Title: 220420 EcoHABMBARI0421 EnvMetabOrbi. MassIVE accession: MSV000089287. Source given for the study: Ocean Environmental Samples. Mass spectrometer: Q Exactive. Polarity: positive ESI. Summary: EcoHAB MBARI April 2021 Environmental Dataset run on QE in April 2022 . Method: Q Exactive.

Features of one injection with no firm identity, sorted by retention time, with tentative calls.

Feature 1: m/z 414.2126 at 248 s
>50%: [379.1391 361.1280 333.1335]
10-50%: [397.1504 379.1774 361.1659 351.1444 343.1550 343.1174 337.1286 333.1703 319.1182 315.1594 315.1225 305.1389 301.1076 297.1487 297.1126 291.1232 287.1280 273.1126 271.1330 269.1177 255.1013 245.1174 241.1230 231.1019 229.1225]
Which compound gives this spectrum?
Likely formula C20H28O8 ([M+NH4]+, ion C20H32NO8+).
Annotated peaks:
m/z 269.1177 C17H17O3+ (C3H15NO5 lost)
m/z 271.1330 C17H19O3+ (C3H13NO5 lost)
m/z 287.1280 C17H19O4+ (C3H13NO4 lost)
m/z 297.1126 C18H17O4+ (C2H15NO4 lost)
m/z 297.1487 C19H21O3+ (CH11NO5 lost)
m/z 301.1076 C17H17O5+ (C3H15NO3 lost)
m/z 305.1389 C17H21O5+ (C3H11NO3 lost)
m/z 315.1225 C18H19O5+ (C2H13NO3 lost)
m/z 315.1594 C19H23O4+ (CH9NO4 lost)
m/z 319.1182 C17H19O6+ (C3H13NO2 lost)
m/z 333.1335 C18H21O6+ (C2H11NO2 lost)
m/z 333.1703 C19H25O5+ (CH7NO3 lost)
m/z 337.1286 C17H21O7+ (C3H11NO lost)
m/z 343.1550 C20H23O5+ (H9NO3 lost)
m/z 351.1444 C18H23O7+ (C2H9NO lost)
m/z 361.1659 C20H25O6+ (2 H2O + NH3 lost)

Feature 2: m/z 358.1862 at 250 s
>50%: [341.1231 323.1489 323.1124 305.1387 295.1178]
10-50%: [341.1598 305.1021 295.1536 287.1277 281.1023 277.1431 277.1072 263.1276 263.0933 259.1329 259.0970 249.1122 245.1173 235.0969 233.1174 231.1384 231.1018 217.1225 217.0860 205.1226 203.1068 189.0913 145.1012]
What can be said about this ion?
Likely formula C17H24O7 ([M+NH4]+, ion C17H28NO7+).
Annotated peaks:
m/z 145.1012 C11H13+
m/z 189.0913 C12H13O2+ (C5H15NO5 lost)
m/z 205.1226 C13H17O2+ (C4H11NO5 lost)
m/z 217.1225 C14H17O2+ (C3H11NO5 lost)
m/z 231.1018 C14H15O3+ (C3H13NO4 lost)
m/z 231.1384 C15H19O2+ (C2H9NO5 lost)
m/z 233.1174 C14H17O3+ (C3H11NO4 lost)
m/z 245.1173 C15H17O3+ (C2H11NO4 lost)
m/z 249.1122 C14H17O4+ (C3H11NO3 lost)
m/z 259.0970 C15H15O4+ (C2H13NO3 lost)
m/z 259.1329 C16H19O3+ (CH9NO4 lost)
m/z 263.1276 C15H19O4+ (C2H9NO3 lost)
m/z 277.1072 C15H17O5+ (C2H11NO2 lost)
m/z 277.1431 C16H21O4+ (CH7NO3 lost)
m/z 281.1023 C14H17O6+ (C3H11NO lost)
m/z 287.1277 C17H19O4+ (H9NO3 lost)
m/z 295.1178 C15H19O6+ (C2H9NO lost)
m/z 295.1536 C16H23O5+ (CH5NO2 lost)
m/z 305.1387 C17H21O5+ (2 H2O + NH3 lost)
m/z 323.1489 C17H23O6+ (H2O + NH3 lost)
m/z 341.1598 C17H25O7+ (NH3 lost)

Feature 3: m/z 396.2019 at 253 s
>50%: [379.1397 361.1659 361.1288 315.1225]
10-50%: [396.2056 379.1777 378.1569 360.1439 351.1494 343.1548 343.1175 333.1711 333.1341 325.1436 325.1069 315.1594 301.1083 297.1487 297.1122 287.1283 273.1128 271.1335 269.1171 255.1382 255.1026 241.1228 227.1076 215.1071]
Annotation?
Likely formula C20H26O7 ([M+NH4]+, ion C20H30NO7+).
Annotated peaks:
m/z 215.1071 C14H15O2+ (C6H15NO5 lost)
m/z 255.1382 C17H19O2+ (C3H11NO5 lost)
m/z 269.1171 C17H17O3+ (C3H13NO4 lost)
m/z 271.1335 C17H19O3+ (C3H11NO4 lost)
m/z 287.1283 C17H19O4+ (C3H11NO3 lost)
m/z 297.1122 C18H17O4+ (C2H13NO3 lost)
m/z 297.1487 C19H21O3+ (CH9NO4 lost)
m/z 301.1083 C17H17O5+ (C3H13NO2 lost)
m/z 315.1225 C18H19O5+ (C2H11NO2 lost)
m/z 315.1594 C19H23O4+ (CH7NO3 lost)
m/z 325.1436 C20H21O4+ (H9NO3 lost)
m/z 333.1341 C18H21O6+ (C2H9NO lost)
m/z 333.1711 C19H25O5+ (CH5NO2 lost)
m/z 343.1548 C20H23O5+ (2 H2O + NH3 lost)
m/z 361.1659 C20H25O6+ (H2O + NH3 lost)
m/z 396.2056 precursor

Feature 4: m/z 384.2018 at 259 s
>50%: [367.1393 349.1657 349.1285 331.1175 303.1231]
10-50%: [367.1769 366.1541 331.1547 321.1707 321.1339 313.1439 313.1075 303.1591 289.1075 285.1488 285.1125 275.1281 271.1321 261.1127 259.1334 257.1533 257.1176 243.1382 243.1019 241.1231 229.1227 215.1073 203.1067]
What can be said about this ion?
Likely formula C19H26O7 ([M+NH4]+, ion C19H30NO7+).
Annotated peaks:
m/z 203.1067 C13H15O2+ (C6H15NO5 lost)
m/z 241.1231 C16H17O2+ (C3H13NO5 lost)
m/z 243.1382 C16H19O2+ (C3H11NO5 lost)
m/z 257.1176 C16H17O3+ (C3H13NO4 lost)
m/z 257.1533 C17H21O2+ (C2H9NO5 lost)
m/z 259.1334 C16H19O3+ (C3H11NO4 lost)
m/z 275.1281 C16H19O4+ (C3H11NO3 lost)
m/z 285.1125 C17H17O4+ (C2H13NO3 lost)
m/z 285.1488 C18H21O3+ (CH9NO4 lost)
m/z 289.1075 C16H17O5+ (C3H13NO2 lost)
m/z 303.1231 C17H19O5+ (C2H11NO2 lost)
m/z 303.1591 C18H23O4+ (CH7NO3 lost)
m/z 313.1439 C19H21O4+ (H9NO3 lost)
m/z 321.1339 C17H21O6+ (C2H9NO lost)
m/z 321.1707 C18H25O5+ (CH5NO2 lost)
m/z 331.1547 C19H23O5+ (2 H2O + NH3 lost)
m/z 349.1657 C19H25O6+ (H2O + NH3 lost)

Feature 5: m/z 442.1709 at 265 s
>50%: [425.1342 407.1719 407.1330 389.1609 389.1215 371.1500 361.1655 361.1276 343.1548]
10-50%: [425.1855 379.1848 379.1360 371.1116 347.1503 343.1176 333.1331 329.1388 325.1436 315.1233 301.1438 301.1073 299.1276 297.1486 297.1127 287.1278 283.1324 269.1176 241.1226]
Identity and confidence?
Likely formula C20H24O10 ([M+NH4]+, ion C20H28NO10+).
Annotated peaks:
m/z 241.1226 C16H17O2+
m/z 269.1176 C17H17O3+ (C3H11NO7 lost)
m/z 283.1324 C18H19O3+ (C2H9NO7 lost)
m/z 287.1278 C17H19O4+ (C3H9NO6 lost)
m/z 297.1127 C18H17O4+ (C2H11NO6 lost)
m/z 297.1486 C19H21O3+ (CH7NO7 lost)
m/z 299.1276 C18H19O4+ (C2H9NO6 lost)
m/z 301.1073 C17H17O5+ (C3H11NO5 lost)
m/z 301.1438 C18H21O4+ (C2H7NO6 lost)
m/z 315.1233 C18H19O5+ (C2H9NO5 lost)
m/z 329.1388 C19H21O5+ (CH7NO5 lost)
m/z 333.1331 C18H21O6+ (C2H7NO4 lost)
m/z 343.1176 C19H19O6+ (CH9NO4 lost)
m/z 347.1503 C19H23O6+ (CH5NO4 lost)
m/z 361.1276 C19H21O7+ (CH7NO3 lost)
m/z 407.1330 C20H23O9+ (H2O + NH3 lost)

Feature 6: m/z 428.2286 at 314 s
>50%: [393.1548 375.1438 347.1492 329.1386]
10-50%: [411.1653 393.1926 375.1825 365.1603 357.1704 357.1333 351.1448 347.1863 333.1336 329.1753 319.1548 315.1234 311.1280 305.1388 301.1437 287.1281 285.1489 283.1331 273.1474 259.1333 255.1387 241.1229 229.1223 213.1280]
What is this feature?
Likely formula C21H30O8 ([M+NH4]+, ion C21H34NO8+).
Annotated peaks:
m/z 213.1280 C15H17O+
m/z 229.1223 C15H17O2+ (C6H17NO6 lost)
m/z 283.1331 C18H19O3+ (C3H15NO5 lost)
m/z 285.1489 C18H21O3+ (C3H13NO5 lost)
m/z 301.1437 C18H21O4+ (C3H13NO4 lost)
m/z 311.1280 C19H19O4+ (C2H15NO4 lost)
m/z 315.1234 C18H19O5+ (C3H15NO3 lost)
m/z 319.1548 C18H23O5+ (C3H11NO3 lost)
m/z 329.1386 C19H21O5+ (C2H13NO3 lost)
m/z 329.1753 C20H25O4+ (CH9NO4 lost)
m/z 333.1336 C18H21O6+ (C3H13NO2 lost)
m/z 347.1492 C19H23O6+ (C2H11NO2 lost)
m/z 347.1863 C20H27O5+ (CH7NO3 lost)
m/z 351.1448 C18H23O7+ (C3H11NO lost)
m/z 357.1704 C21H25O5+ (H9NO3 lost)
m/z 365.1603 C19H25O7+ (C2H9NO lost)
m/z 393.1926 C21H29O7+ (H2O + NH3 lost)

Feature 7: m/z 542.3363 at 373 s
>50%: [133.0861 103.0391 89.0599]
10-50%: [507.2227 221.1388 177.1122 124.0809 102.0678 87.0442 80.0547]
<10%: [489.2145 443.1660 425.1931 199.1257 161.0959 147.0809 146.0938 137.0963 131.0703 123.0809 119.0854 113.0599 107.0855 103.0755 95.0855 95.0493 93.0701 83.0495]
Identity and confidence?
Tentative formulas, best first: C25H52NO9S+ (score 0.80, explains 80%). Under C25H52NO9S+: assigned ions: 221.1388 C10H21O5+, 177.1122 C8H17O4+, 161.0959 C11H13O+, 147.0809 C10H11O+, 137.0963 C9H13O+, 133.0861 C6H13O3+, 131.0703 C6H11O3+, 123.0809 C8H11O+, 119.0854 C9H11+, 113.0599 C6H9O2+, 107.0855 C8H11+, 103.0755 C5H11O2+, 103.0391 C4H7O3+, 95.0855 C7H11+, 95.0493 C6H7O+, 93.0701 C7H9+, 89.0599 C4H9O2+, 87.0442 C4H7O2+, 83.0495 C5H7O+.

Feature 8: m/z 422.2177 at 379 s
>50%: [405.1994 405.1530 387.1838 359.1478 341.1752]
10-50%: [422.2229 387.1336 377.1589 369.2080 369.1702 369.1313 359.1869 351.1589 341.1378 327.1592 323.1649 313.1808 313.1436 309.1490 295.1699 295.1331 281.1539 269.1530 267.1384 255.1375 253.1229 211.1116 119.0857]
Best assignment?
Likely formula C22H28O7 ([M+NH4]+, ion C22H32NO7+).
Annotated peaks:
m/z 119.0857 C9H11+
m/z 211.1116 C15H15O+
m/z 255.1375 C17H19O2+ (C5H13NO5 lost)
m/z 269.1530 C18H21O2+ (C4H11NO5 lost)
m/z 281.1539 C19H21O2+ (C3H11NO5 lost)
m/z 295.1331 C19H19O3+ (C3H13NO4 lost)
m/z 295.1699 C20H23O2+ (C2H9NO5 lost)
m/z 309.1490 C20H21O3+ (C2H11NO4 lost)
m/z 313.1436 C19H21O4+ (C3H11NO3 lost)
m/z 313.1808 C20H25O3+ (C2H7NO4 lost)
m/z 323.1649 C21H23O3+ (CH9NO4 lost)
m/z 327.1592 C20H23O4+ (C2H9NO3 lost)
m/z 341.1378 C20H21O5+ (C2H11NO2 lost)
m/z 341.1752 C21H25O4+ (CH7NO3 lost)
m/z 351.1589 C22H23O4+ (H9NO3 lost)
m/z 359.1869 C21H27O5+ (CH5NO2 lost)
m/z 369.1702 C22H25O5+ (2 H2O + NH3 lost)
m/z 377.1589 C20H25O7+ (C2H7N lost)
m/z 422.2229 precursor

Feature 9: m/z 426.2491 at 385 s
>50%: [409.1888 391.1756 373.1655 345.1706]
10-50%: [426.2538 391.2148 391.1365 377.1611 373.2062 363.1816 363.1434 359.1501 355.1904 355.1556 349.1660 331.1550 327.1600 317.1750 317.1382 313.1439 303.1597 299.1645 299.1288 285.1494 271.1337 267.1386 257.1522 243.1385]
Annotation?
Tentative composition C22H36NO7+.

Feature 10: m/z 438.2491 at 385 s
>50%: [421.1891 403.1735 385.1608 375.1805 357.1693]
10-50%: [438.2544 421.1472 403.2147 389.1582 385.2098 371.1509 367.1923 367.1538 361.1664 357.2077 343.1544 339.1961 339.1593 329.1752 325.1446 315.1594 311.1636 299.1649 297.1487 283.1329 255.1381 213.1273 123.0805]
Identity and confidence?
Composition C23H36NO7+; not identified further.

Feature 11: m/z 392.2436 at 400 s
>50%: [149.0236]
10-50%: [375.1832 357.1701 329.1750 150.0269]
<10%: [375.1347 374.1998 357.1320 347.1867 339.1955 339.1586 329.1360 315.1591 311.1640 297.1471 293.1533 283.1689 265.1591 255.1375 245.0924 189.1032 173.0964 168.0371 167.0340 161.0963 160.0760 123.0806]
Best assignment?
Tentative composition C22H34NO5+.
Annotated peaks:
m/z 149.0236 C8H5O3+
m/z 167.0340 C8H7O4+
m/z 311.1640 C20H23O3+ (C2H11NO2 lost)
m/z 329.1750 C20H25O4+ (C2H9NO lost)

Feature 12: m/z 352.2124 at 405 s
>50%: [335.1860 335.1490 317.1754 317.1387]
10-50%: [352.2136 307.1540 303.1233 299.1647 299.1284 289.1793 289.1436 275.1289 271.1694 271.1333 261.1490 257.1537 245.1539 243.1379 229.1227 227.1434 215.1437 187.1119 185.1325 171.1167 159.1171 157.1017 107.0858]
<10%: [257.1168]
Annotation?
Likely formula C19H26O5 ([M+NH4]+, ion C19H30NO5+).
Annotated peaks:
m/z 107.0858 C8H11+
m/z 157.1017 C12H13+ (C7H17NO5 lost)
m/z 159.1171 C12H15+ (C7H15NO5 lost)
m/z 171.1167 C13H15+ (C6H15NO5 lost)
m/z 185.1325 C14H17+ (C5H13NO5 lost)
m/z 187.1119 C13H15O+ (C6H15NO4 lost)
m/z 215.1437 C15H19O+ (C4H11NO4 lost)
m/z 227.1434 C16H19O+ (C3H11NO4 lost)
m/z 243.1379 C16H19O2+ (C3H11NO3 lost)
m/z 245.1539 C16H21O2+ (C3H9NO3 lost)
m/z 257.1168 C16H17O3+ (C3H13NO2 lost)
m/z 257.1537 C17H21O2+ (C2H9NO3 lost)
m/z 261.1490 C16H21O3+ (C3H9NO2 lost)
m/z 271.1333 C17H19O3+ (C2H11NO2 lost)
m/z 271.1694 C18H23O2+ (CH7NO3 lost)
m/z 275.1289 C16H19O4+ (C3H11NO lost)
m/z 289.1436 C17H21O4+ (C2H9NO lost)
m/z 289.1793 C18H25O3+ (CH5NO2 lost)
m/z 299.1647 C19H23O3+ (2 H2O + NH3 lost)
m/z 307.1540 C17H23O5+ (C2H7N lost)
m/z 317.1754 C19H25O4+ (H2O + NH3 lost)
m/z 335.1860 C19H27O5+ (NH3 lost)
m/z 352.2136 precursor

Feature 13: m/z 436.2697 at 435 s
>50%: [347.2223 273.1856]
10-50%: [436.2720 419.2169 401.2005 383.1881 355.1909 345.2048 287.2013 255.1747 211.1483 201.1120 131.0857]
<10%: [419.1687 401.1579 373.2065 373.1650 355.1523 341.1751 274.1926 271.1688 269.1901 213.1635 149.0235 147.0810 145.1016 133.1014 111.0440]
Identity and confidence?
Tentative composition C24H38NO6+.
Annotated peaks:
m/z 111.0440 C6H7O2+
m/z 131.0857 C10H11+
m/z 133.1014 C10H13+
m/z 145.1016 C11H13+
m/z 147.0810 C10H11O+
m/z 149.0235 C8H5O3+
m/z 201.1120 C10H17O4+
m/z 211.1483 C16H19+
m/z 213.1635 C16H21+
m/z 255.1747 C18H23O+ (C6H15NO5 lost)
m/z 269.1901 C19H25O+ (C5H13NO5 lost)
m/z 271.1688 C18H23O2+ (C6H15NO4 lost)
m/z 273.1856 C18H25O2+ (C6H13NO4 lost)
m/z 287.2013 C19H27O2+ (C5H11NO4 lost)
m/z 341.1751 C21H25O4+ (C3H13NO2 lost)
m/z 347.2223 C21H31O4+ (C3H7NO2 lost)
m/z 355.1909 C22H27O4+ (C2H11NO2 lost)
m/z 436.2720 precursor

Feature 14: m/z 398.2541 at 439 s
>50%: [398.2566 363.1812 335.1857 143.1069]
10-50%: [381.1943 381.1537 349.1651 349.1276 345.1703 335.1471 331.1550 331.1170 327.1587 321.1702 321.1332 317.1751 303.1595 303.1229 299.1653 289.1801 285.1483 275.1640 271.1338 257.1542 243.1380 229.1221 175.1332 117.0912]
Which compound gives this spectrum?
Tentative composition C21H36NO6+.
Annotated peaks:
m/z 117.0912 C6H13O2+
m/z 143.1069 C8H15O2+
m/z 175.1332 C9H19O3+
m/z 285.1483 C18H21O3+ (C3H15NO3 lost)
m/z 289.1801 C18H25O3+ (C3H11NO3 lost)
m/z 299.1653 C19H23O3+ (C2H13NO3 lost)
m/z 303.1595 C18H23O4+ (C3H13NO2 lost)
m/z 317.1751 C19H25O4+ (C2H11NO2 lost)
m/z 321.1702 C18H25O5+ (C3H11NO lost)
m/z 335.1857 C19H27O5+ (C2H9NO lost)
m/z 398.2566 precursor

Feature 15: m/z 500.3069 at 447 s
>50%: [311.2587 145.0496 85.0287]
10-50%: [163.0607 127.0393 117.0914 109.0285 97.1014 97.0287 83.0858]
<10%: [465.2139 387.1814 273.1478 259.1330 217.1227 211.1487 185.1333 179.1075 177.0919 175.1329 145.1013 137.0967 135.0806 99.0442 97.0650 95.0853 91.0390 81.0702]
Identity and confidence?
Likely formula C22H42O11 ([M+NH4]+, ion C22H46NO11+).
Annotated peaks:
m/z 81.0702 C6H9+
m/z 83.0858 C6H11+
m/z 85.0287 C4H5O2+
m/z 91.0390 C3H7O3+
m/z 95.0853 C7H11+
m/z 97.0287 C5H5O2+
m/z 97.0650 C6H9O+
m/z 97.1014 C7H13+
m/z 99.0442 C5H7O2+
m/z 109.0285 C6H5O2+
m/z 117.0914 C6H13O2+
m/z 127.0393 C6H7O3+
m/z 135.0806 C9H11O+
m/z 137.0967 C9H13O+
m/z 145.0496 C6H9O4+
m/z 145.1013 C11H13+
m/z 163.0607 C6H11O5+
m/z 175.1329 C9H19O3+
m/z 177.0919 C11H13O2+
m/z 179.1075 C11H15O2+
m/z 185.1333 C14H17+
m/z 211.1487 C16H19+
m/z 217.1227 C14H17O2+
m/z 259.1330 C16H19O3+
m/z 311.2587 C19H35O3+ (C3H11NO8 lost)
Chance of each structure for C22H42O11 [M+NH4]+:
decyl beta-maltopyranoside, CCCCCCCCCCOC1OC(CO)C(OC2OC(CO)C(O)C(O)C2O)C(O)C1O (29%)
CCCCCCCCCCOC1C(O)C(CO)OC(OC2C(CO)OC(O)C(O)C2O)C1O (8%)
CCCCCCCCCCOCC1OC(OC2OC(CO)C(O)C(O)C2O)C(O)C(O)C1O (7%)
CCCCCCCCCCOC1OC(CO)C(O)C(O)C1OC1OC(CO)C(O)C(O)C1O (6%)
not listed (50%)
